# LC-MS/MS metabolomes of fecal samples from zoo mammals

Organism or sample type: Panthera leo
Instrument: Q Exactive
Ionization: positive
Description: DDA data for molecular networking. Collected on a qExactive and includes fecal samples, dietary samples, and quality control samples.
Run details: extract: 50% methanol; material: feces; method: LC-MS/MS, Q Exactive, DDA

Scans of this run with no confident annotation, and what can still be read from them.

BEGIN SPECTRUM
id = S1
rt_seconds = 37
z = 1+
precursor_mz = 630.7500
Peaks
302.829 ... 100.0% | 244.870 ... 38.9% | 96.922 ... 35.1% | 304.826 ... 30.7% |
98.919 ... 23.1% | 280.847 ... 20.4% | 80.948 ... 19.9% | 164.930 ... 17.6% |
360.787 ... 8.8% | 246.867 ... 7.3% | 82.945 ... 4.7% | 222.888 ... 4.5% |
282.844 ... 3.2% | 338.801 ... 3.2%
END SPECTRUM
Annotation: Likely inorganic or metal-containing ion.

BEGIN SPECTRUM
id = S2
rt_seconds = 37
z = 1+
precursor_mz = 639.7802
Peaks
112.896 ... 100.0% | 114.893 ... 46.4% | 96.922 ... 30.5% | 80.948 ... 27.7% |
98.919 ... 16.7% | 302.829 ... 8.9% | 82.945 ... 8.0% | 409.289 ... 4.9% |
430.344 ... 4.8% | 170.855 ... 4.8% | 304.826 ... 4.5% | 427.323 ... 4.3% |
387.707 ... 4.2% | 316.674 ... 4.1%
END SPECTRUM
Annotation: Likely inorganic or metal-containing ion.

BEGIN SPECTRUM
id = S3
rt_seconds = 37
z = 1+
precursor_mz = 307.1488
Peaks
128.070 ... 100.0% "C6H10NO2+" | 307.149 ... 85.6% "C12H23N2O7+ precursor" | 162.076 ... 48.3% "C6H12NO4+" | 146.081 ... 35.4% "C6H12NO3+" |
243.134 ... 26.5% "C11H19N2O4+" | 82.065 ... 19.8% "C5H8N+" | 289.139 ... 15.9% "C12H21N2O6+" | 261.144 ... 12.0% "C11H21N2O5+" |
271.128 ... 11.4% "C12H19N2O5+" | 225.123 ... 11.2% "C11H17N2O3+" | 134.019 ... 8.9% | 84.081 ... 6.2% "C5H10N+" |
116.071 ... 4.8% "C5H10NO2+" | 244.117 ... 4.8% "C11H18NO5+"
END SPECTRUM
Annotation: Tentatively NC(CCC(O)CNC(CCCC(=O)O)C(=O)O)C(=O)O (C12H22N2O7, [M+H]+).
Chance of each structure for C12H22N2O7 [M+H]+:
- 67% NC(CCC(O)CNC(CCCC(=O)O)C(=O)O)C(=O)O
- 12% NCC(O)CCC(NC(CCCC(=O)O)C(=O)O)C(=O)O
- 21% other

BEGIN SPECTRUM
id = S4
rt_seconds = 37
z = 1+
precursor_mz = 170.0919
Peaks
170.093 ... 100.0% "C7H12N3O2+ precursor" | 152.071 ... 82.9% | 124.087 ... 72.9% "C6H10N3+" | 109.076 ... 26.2% "C6H9N2+" |
153.074 ... 14.9% | 126.102 ... 10.5% "C6H12N3+" | 96.068 ... 10.4% | 134.060 ... 8.1% |
97.076 ... 4.1% "C5H9N2+" | 125.071 ... 2.5% | 92.050 ... 1.9% | 83.060 ... 1.8% |
110.071 ... 1.3% | 93.058 ... 1.2%
END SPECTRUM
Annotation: The ion is C7H12N3O2+. Likely class: Carboxylic acids and derivatives.

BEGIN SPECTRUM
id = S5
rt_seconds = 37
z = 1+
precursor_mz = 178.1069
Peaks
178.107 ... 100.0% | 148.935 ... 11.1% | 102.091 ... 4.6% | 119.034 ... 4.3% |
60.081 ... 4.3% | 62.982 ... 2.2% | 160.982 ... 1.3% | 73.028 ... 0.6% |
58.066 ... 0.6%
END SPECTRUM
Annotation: C7H16NO4+; most likely C7H15NO4 as [M+H]+. No structure assigned.

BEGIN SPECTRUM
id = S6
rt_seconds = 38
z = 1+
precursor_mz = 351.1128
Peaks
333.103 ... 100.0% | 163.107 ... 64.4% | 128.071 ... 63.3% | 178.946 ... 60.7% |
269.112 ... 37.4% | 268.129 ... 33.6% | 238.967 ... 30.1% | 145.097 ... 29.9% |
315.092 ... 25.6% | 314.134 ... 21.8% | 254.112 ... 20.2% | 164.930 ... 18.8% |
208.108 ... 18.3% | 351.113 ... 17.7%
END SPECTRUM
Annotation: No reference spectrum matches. No confident formula. Neutral losses: H2O to 333.103, 2 H2O to 315.092. By mass alone: 163.107 C6H15N2O3+, 145.097 C6H13N2O2+, 128.071 C6H10NO2+.

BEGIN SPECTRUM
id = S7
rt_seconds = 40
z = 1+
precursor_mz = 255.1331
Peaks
150.128 ... 100.0% "C10H16N+" | 194.117 ... 85.4% "C11H16NO2+" | 182.117 ... 80.4% "C10H16NO2+" | 148.112 ... 77.1% "C10H14N+" |
84.081 ... 73.6% "C5H10N+" | 165.139 ... 39.7% "C10H17N2+" | 70.065 ... 33.8% "C4H8N+" | 138.128 ... 33.8% "C9H16N+" |
136.112 ... 32.5% "C9H14N+" | 255.135 ... 29.8% "C12H19N2O4+ precursor" | 128.070 ... 24.3% "C6H10NO2+" | 211.143 ... 24.3% "C11H19N2O2+" |
209.090 ... 22.9% | 80.948 ... 22.1%
END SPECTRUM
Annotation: Ion formula probably C12H19N2O4+.

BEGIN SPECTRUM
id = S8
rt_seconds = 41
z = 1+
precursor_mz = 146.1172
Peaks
146.117 ... 100.0% "C7H16NO2+ precursor" | 87.044 ... 55.5% "C4H7O2+" | 60.081 ... 33.4% "C3H10N+"
END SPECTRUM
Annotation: The ion is C7H16NO2+.
Chance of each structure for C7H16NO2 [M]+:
- 41% Deoxycarnitine, C[N+](C)(C)CCCC(=O)O
- 32% Acetylcholine, CC(=O)OCC[N+](C)(C)C
- 27% other
